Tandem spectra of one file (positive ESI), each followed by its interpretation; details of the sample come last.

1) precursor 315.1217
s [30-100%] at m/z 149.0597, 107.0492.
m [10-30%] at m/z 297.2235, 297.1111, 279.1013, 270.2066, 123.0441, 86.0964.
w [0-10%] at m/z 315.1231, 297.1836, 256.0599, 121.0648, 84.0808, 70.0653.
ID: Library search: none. No formula scored well. Precursor loses H2O to 297.1111, 2 H2O to 279.1013. Small ions: 123.0441 C7H7O2+, 121.0648 C8H9O+, 107.0492 C7H7O+, 86.0964 C5H12N+, 84.0808 C5H10N+, 70.0653 C4H8N+. Elutes at 3.1 min.

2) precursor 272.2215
s [30-100%] at m/z 272.2216 [precursor], 254.2111 [C15H28NO2+].
m [10-30%] at m/z 179.0336, 153.0181, 123.0439 [C7H7O2+].
w [0-10%] at m/z 222.1854 [C14H24NO+], 171.0290, 147.0439, 139.0391, 107.0489 [C7H7O+], 95.0855 [C7H11+], 95.0490 [C6H7O+], 81.0699 [C6H9+], 70.0653 [C4H8N+].
ID: Ion formula probably C15H30NO3+. Elutes at 3.3 min.

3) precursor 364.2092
s [30-100%] at m/z 364.2095 [precursor], 346.1989 [C18H29NNaO4+].
m [10-30%] at m/z 251.1254 [C12H20NaO4+].
w [0-10%] at m/z 347.2025, 252.1275, 233.1149 [C12H18NaO3+], 154.0840 [C6H13NNaO2+].
ID: Likely formula C18H31NO5 ([M+Na]+, ion C18H31NNaO5+). Elutes at 3.3 min.

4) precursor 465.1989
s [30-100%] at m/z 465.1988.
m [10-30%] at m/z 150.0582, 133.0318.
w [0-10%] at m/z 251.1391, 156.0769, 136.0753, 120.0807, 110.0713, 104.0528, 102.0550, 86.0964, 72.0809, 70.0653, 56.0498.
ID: Composition C24H30N2NaO6+; not identified further. Another ion of the same compound would help confirm this. Elutes at 3.2 min.

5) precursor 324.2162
s [30-100%] at m/z 278.0805, 252.1017, 202.0835, 151.1117 [C10H15O+], 147.1168 [C11H15+], 133.1010 [C10H13+], 132.1018 [C6H14NO2+], 86.0964 [C5H12N+].
m [10-30%] at m/z 278.2102 [C17H28NO2+], 250.0861, 158.0600 [C10H8NO+], 131.0856 [C10H11+], 105.0698 [C8H9+], 91.0543 [C7H7+].
ID: Likely JA-L-Ile, CCC=CCC1C(=O)CCC1CC(=O)NC(C(=O)O)C(C)CC or a close isomer (C18H29NO4, [M+H]+). Elutes at 3.2 min.
Possible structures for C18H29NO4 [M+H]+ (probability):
  JA-L-Ile, CCC=CCC1C(=O)CCC1CC(=O)NC(C(=O)O)C(C)CC (88%)
  CCC=CCC1C(=O)CCC1CC(=O)NC(CC(C)C)C(=O)O (3%)
  something else (9%)

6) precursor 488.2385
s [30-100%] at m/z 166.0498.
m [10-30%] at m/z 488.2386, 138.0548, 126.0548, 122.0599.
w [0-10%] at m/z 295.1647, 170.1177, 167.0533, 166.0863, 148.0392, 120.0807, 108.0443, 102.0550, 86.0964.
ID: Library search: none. Formula candidates: C25H34N3O7+ (score 0.41, explains 100%). Small ions: 138.0548 C7H8NO2+, 126.0548 C6H8NO2+, 122.0599 C7H8NO+, 120.0807 C8H10N+, 108.0443 C6H6NO+, 86.0964 C5H12N+. Elutes at 3.2 min.

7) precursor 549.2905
s [30-100%] at m/z 287.1594 [C13H23N2O5+], 263.1386 [C14H19N2O3+], 259.1649 [C12H23N2O4+], 146.0810 [C6H12NO3+], 120.0807 [C8H10N+], 116.0705 [C5H10NO2+], 100.0756 [C5H10NO+].
m [10-30%] at m/z 187.1073 [C8H15N2O3+], 136.0754 [C8H10NO+], 86.0964 [C5H12N+], 70.0654 [C4H8N+].
w [0-10%] at m/z 269.1274 [C16H17N2O2+], 205.0474, 159.0914 [C10H11N2+].
ID: Likely formula C27H40N4O8 ([M+H]+, ion C27H41N4O8+). Elutes at 3.2 min.

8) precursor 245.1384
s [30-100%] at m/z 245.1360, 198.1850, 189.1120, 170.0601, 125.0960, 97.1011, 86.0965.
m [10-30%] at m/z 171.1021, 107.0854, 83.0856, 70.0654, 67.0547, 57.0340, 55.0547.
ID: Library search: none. No formula scored well. Precursor loses C6H10O5 to 83.0856. Small ions: 171.1021 C9H15O3+, 125.0960 C8H13O+, 107.0854 C8H11+, 97.1011 C7H13+, 86.0965 C5H12N+, 83.0856 C6H11+, 70.0654 C4H8N+, 67.0547 C5H7+, 57.0340 C3H5O+, 55.0547 C4H7+. Commonly read as 86.0965 (leucine or isoleucine immonium), 70.0654 (proline immonium), though other structures fit. Elutes at 3.2 min.

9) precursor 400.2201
s [30-100%] at m/z 400.2209 [precursor], 285.0755, 253.1516 [C11H22N2NaO3+], 207.1128 [C11H15N2O2+], 188.0678 [C9H11NNaO2+], 183.0284 [C9H6NNaO2+•], 122.0711 [C6H8N3+], 120.0806 [C8H10N+], 86.0964 [C5H12N+], 72.0810 [C4H10N+].
m [10-30%] at m/z 167.0701 [C9H11O3+], 165.0177 [C8H5O4+], 116.0703 [C5H10NO2+], 70.0653 [C4H8N+].
ID: Composition C20H31N3NaO4+; not identified further. Another ion of the same compound would help confirm this. Elutes at 3.2 min.

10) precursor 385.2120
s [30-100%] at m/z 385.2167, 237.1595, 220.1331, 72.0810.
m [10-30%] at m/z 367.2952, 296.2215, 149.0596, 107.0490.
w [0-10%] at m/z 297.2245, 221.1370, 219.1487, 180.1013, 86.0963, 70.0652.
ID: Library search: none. Formula candidates: C22H29N2O4+ (score 0.20, explains 72%). Small ions: 107.0490 C7H7O+, 72.0810 C4H10N+. Elutes at 3.3 min.

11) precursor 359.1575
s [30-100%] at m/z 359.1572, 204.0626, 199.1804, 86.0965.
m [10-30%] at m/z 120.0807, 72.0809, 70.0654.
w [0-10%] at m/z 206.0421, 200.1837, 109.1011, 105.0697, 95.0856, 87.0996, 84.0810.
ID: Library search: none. Formula candidates: C12H28N2O8P+ (score 0.15, explains 85%); C17H24N2NaO5+ (score 0.10, explains 89%). Small ions: 120.0807 C8H10N+, 109.1011 C8H13+, 105.0697 C8H9+, 86.0965 C5H12N+, 84.0810 C5H10N+, 72.0809 C4H10N+, 70.0654 C4H8N+. Commonly read as 120.0807 (phenylalanine immonium), 86.0965 (leucine or isoleucine immonium), 70.0654 (proline immonium), though other structures fit. Elutes at 3.2 min.

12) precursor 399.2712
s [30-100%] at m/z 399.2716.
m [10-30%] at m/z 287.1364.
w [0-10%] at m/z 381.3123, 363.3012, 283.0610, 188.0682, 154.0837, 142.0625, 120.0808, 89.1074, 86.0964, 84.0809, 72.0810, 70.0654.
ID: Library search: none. No formula scored well. Small ions: 86.0964 C5H12N+, 84.0809 C5H10N+, 72.0810 C4H10N+, 70.0654 C4H8N+. Commonly read as 86.0964 (leucine or isoleucine immonium), 70.0654 (proline immonium), though other structures fit. Elutes at 3.2 min.

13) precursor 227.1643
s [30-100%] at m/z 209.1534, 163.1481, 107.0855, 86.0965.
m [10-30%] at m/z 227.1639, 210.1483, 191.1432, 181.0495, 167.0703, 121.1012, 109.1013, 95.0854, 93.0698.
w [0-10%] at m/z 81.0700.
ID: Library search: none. No formula scored well. Precursor loses H2O to 209.1534, 2 H2O to 191.1432, CH2O2 + H2O to 163.1481. Small ions: 163.1481 C12H19+, 121.1012 C9H13+, 109.1013 C8H13+, 107.0855 C8H11+, 95.0854 C7H11+, 93.0698 C7H9+, 81.0700 C6H9+. Elutes at 3.1 min.

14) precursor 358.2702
s [30-100%] at m/z 199.1803 [C11H23N2O+], 86.0964 [C5H12N+].
m [10-30%] at m/z 227.1752 [C12H23N2O2+], 204.0631.
w [0-10%] at m/z 245.1859 [C12H25N2O3+], 205.0493, 130.0861, 87.0997, 84.0808, 72.0810 [C4H10N+], 70.0654, 69.0701.
ID: Likely formula C18H35N3O4 ([M+H]+, ion C18H36N3O4+). Elutes at 3.2 min.
Possible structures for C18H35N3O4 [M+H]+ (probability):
  Leu-leu-leu, CC(C)CC(N)C(=O)NC(CC(C)C)C(=O)NC(CC(C)C)C(=O)O (15%)
  Ile-Ile-Ile, CCC(C)C(N)C(=O)NC(C(=O)NC(C(=O)O)C(C)CC)C(C)CC (4%)
  something else (81%)

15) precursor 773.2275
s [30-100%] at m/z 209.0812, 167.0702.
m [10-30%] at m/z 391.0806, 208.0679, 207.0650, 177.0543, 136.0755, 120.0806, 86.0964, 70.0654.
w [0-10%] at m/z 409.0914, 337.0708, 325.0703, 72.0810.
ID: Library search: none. No formula scored well. Small ions: 136.0755 C8H10NO+, 120.0806 C8H10N+, 86.0964 C5H12N+, 72.0810 C4H10N+, 70.0654 C4H8N+. Commonly read as 136.0755 (tyrosine immonium), 120.0806 (phenylalanine immonium), though other structures fit. Elutes at 3.2 min.

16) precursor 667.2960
s [30-100%] at m/z 338.1249 [C19H18N2O4+•], 337.1178 [C19H17N2O4+].
m [10-30%] at m/z 510.2228 [C27H32N3O7+], 478.1960 [C26H28N3O6+], 452.2174 [C25H30N3O5+], 369.1432 [C20H21N2O5+], 339.1337 [C19H19N2O4+], 311.1376, 310.1295 [C15H20NO6+], 309.1224 [C18H17N2O3+], 166.0862 [C9H12NO2+], 164.0703 [C9H10NO2+], 140.0704 [C7H10NO2+].
w [0-10%] at m/z 297.1219.
ID: Ion formula probably C34H43N4O10+. Elutes at 3.2 min.

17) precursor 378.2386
s [30-100%] at m/z 185.1647 [C10H21N2O+], 120.0807 [C8H10N+], 86.0964 [C5H12N+], 72.0810 [C4H10N+].
m [10-30%] at m/z 213.1596 [C11H21N2O2+], 166.0862 [C9H12NO2+].
w [0-10%] at m/z 279.1695 [C15H23N2O3+], 261.1584, 233.1645 [C14H21N2O+], 219.1496 [C13H19N2O+], 186.1682, 87.0998, 70.0654 [C4H8N+], 55.0547.
ID: Tentatively Val-Ile-Phe, CCC(C)C(NC(=O)C(N)C(C)C)C(=O)NC(Cc1ccccc1)C(=O)O or a related isomer (C20H31N3O4, [M+H]+). Elutes at 3.2 min.
Possible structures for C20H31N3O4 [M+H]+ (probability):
  Val-Leu-Phe, CC(C)CC(NC(=O)C(N)C(C)C)C(=O)NC(Cc1ccccc1)C(=O)O (19%)
  Val-Ile-Phe, CCC(C)C(NC(=O)C(N)C(C)C)C(=O)NC(Cc1ccccc1)C(=O)O (8%)
  something else (73%)

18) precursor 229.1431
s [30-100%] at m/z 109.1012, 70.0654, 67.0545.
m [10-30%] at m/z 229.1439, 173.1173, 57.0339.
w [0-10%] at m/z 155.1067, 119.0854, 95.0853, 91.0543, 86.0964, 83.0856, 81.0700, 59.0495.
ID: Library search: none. No formula scored well. Small ions: 173.1173 C9H17O3+, 155.1067 C9H15O2+, 109.1012 C8H13+, 95.0853 C7H11+, 86.0964 C5H12N+, 83.0856 C6H11+, 81.0700 C6H9+, 70.0654 C4H8N+, 67.0545 C5H7+, 59.0495 C3H7O+, 57.0339 C3H5O+. Commonly read as 70.0654 (proline immonium), though other structures fit. Elutes at 3.3 min.

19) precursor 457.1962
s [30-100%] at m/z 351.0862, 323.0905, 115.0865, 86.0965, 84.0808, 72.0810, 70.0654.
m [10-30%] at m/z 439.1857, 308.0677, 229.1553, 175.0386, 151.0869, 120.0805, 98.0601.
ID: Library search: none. No formula scored well. Precursor loses H2O to 439.1857. Small ions: 151.0869 C8H11N2O+, 120.0805 C8H10N+, 115.0865 C5H11N2O+, 98.0601 C5H8NO+, 86.0965 C5H12N+, 84.0808 C5H10N+, 72.0810 C4H10N+, 70.0654 C4H8N+. Commonly read as 120.0805 (phenylalanine immonium), 86.0965 (leucine or isoleucine immonium), 84.0808 (lysine or pipecolate immonium), though other structures fit. Elutes at 3.1 min.

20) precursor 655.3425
s [30-100%] at m/z 655.3428 [precursor], 556.2744, 457.2055, 411.2002, 358.1377 [C16H21N3NaO5+].
m [10-30%] at m/z 510.2671 [C25H37N5NaO5+], 261.0837, 115.0862 [C5H11N2O+], 86.0965 [C5H12N+], 72.0809 [C4H10N+], 70.0654 [C4H8N+].
w [0-10%] at m/z 336.1900 [C15H27N3NaO4+], 237.1196 [C7H17N4O5+], 120.0806 [C8H10N+].
ID: Ion formula probably C31H48N6NaO8+. Elutes at 3.1 min.

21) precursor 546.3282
s [30-100%] at m/z 187.1074 [C8H15N2O3+], 120.0807 [C8H10N+], 86.0965 [C5H12N+], 70.0654 [C4H8N+].
m [10-30%] at m/z 247.1434 [C14H19N2O2+], 219.1494 [C13H19N2O+], 84.0809 [C5H10N+], 72.0811 [C4H10N+].
w [0-10%] at m/z 239.1752 [C13H23N2O2+], 217.1350, 144.1015 [C7H14NO2+], 127.0863 [C6H11N2O+], 116.0705 [C5H10NO2+], 110.0710 [C5H8N3+].
ID: Likely formula C28H43N5O6 ([M+H]+, ion C28H44N5O6+). Elutes at 3.3 min.

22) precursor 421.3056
s [30-100%] at m/z 421.3089 [precursor], 292.2263 [C18H30NO2+], 168.0780 [C9H12O3+•], 130.0860 [C6H12NO2+], 86.0966 [C5H12N+], 84.0808 [C5H10N+].
m [10-30%] at m/z 120.0807 [C8H10N+], 110.0711, 70.0654 [C4H8N+].
w [0-10%] at m/z 274.2147, 167.0704 [C9H11O3+], 153.0545 [C8H9O3+], 151.0387 [C8H7O3+], 67.0546 [C5H7+].
ID: Ion formula probably C24H41N2O4+. This scan alone may not settle the call. Elutes at 3.3 min.

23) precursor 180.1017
s [30-100%] at m/z 180.1017 [precursor].
m [10-30%] at m/z 138.0912 [C8H12NO+], 120.0807 [C8H10N+], 56.9652.
w [0-10%] at m/z 162.0910 [C10H12NO+], 147.0437, 137.0595 [C8H9O2+], 136.1120 [C9H14N+], 135.0803 [C9H11O+], 121.0887 [C8H11N+•], 116.0017, 110.0965 [C7H12N+], 97.9913, 91.0543 [C7H7+].
ID: Composition C10H14NO2+; not identified further. Elutes at 3.1 min.

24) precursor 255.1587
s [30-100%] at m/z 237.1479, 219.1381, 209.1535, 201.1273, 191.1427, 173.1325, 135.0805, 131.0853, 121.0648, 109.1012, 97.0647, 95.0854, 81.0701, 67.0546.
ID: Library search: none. No formula scored well. Precursor loses 2 H2O to 219.1381, 3 H2O to 201.1273, CH2O2 + H2O to 191.1427, C6H10O4 to 109.1012. Small ions: 135.0805 C9H11O+, 121.0648 C8H9O+, 109.1012 C8H13+, 97.0647 C6H9O+, 95.0854 C7H11+, 81.0701 C6H9+, 67.0546 C5H7+. Elutes at 3.3 min.

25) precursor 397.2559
s [30-100%] at m/z 397.2569 [precursor].
m [10-30%] at m/z 272.1273.
w [0-10%] at m/z 234.1492 [C14H20NO2+], 167.0690 [C7H9N3O2+•], 162.0549 [C9H8NO2+], 156.0770 [C6H10N3O2+], 120.0808 [C8H10N+], 110.0713 [C5H8N3+], 107.0852 [C8H11+], 86.0966 [C5H12N+], 84.0810 [C5H10N+], 72.0809 [C4H10N+], 70.0655 [C4H8N+], 55.0547 [C4H7+].
ID: Ion formula probably C18H33N6O4+. This spectrum alone may not be enough to confirm it. Elutes at 3.3 min.

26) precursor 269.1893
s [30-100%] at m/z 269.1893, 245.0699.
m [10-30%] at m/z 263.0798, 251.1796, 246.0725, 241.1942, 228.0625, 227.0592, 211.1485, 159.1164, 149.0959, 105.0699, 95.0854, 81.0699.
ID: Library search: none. No formula scored well. Precursor loses H2O to 251.1796, CO to 241.1942. Small ions: 159.1164 C12H15+, 149.0959 C10H13O+, 105.0699 C8H9+, 95.0854 C7H11+, 81.0699 C6H9+. Elutes at 3.2 min.

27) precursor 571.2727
s [30-100%] at m/z 571.2765 [precursor], 398.2044 [C20H29N3NaO4+], 301.1512, 86.0964 [C5H12N+], 72.0810 [C4H10N+], 70.0654 [C4H8N+].
m [10-30%] at m/z 527.2495, 242.1496 [C11H20N3O3+], 229.1557 [C14H22NaO+], 188.0682 [C9H11NNaO2+], 136.0755 [C8H10NO+], 120.0808 [C8H10N+], 84.0807 [C5H10N+].
w [0-10%] at m/z 185.1640 [C10H21N2O+].
ID: Ion formula probably C27H40N4NaO8+. Another ion of the same compound would help confirm this. Elutes at 3.2 min.

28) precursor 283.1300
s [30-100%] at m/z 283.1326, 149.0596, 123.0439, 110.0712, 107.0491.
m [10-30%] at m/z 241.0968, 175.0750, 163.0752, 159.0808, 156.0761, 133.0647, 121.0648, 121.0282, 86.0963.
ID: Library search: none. No formula scored well. Small ions: 123.0439 C7H7O2+, 121.0648 C8H9O+, 110.0712 C5H8N3+, 107.0491 C7H7O+, 86.0963 C5H12N+. Commonly read as 110.0712 (histidine immonium), 86.0963 (leucine or isoleucine immonium), though other structures fit. Elutes at 3.1 min.

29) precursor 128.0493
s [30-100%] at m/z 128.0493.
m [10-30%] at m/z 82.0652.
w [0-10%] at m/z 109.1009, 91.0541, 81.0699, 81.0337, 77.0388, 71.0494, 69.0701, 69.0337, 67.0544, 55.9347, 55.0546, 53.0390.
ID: Composition C9H6N+; not identified further. Another ion of the same compound would help confirm this. Elutes at 3.2 min.

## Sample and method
Organism: Homo sapiens
Mass spectrometer: Q Exactive
Preparation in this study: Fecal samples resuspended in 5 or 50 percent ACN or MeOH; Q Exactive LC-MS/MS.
Sample: extract: 50% methanol; material: feces
Project: Fecal characterization test dataset
Keywords: feces
